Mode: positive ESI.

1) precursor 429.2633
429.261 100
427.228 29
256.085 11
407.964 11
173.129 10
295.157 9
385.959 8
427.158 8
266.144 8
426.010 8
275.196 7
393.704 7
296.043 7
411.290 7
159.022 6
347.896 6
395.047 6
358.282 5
Tentative composition C24H38NaO5+. This scan alone may not settle the call. RT 4.4 min.

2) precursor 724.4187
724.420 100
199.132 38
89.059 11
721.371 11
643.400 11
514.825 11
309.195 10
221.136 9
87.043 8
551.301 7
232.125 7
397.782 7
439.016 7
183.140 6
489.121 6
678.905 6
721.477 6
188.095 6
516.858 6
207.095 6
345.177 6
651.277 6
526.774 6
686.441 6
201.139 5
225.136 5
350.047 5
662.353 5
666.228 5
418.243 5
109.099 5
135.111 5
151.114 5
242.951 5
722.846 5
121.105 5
Fragments with one fitting formula: 89.059 C4H9O2+, 87.043 C4H7O2+. Often a marker: 89.059 (polyethylene glycol unit); isomers are possible. Formula: undetermined. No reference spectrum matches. RT 4.3 min.

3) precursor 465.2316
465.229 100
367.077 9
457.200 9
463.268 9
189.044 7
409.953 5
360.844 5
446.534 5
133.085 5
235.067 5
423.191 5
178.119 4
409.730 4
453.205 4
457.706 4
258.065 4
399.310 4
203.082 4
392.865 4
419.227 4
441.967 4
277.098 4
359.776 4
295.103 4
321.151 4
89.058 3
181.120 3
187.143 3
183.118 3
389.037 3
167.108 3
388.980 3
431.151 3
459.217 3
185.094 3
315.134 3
Tentative composition C19H38NaO11+. This ion alone may not settle the call. RT 3.0 min.

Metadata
Sample origin: Homo sapiens
Instrument: maXis impact HD
Method: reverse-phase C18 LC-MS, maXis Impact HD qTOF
Extract: 90% ethanol-water
Material: stool (fecal swab)
Study: American Gut Phase 1 - Metabolomics
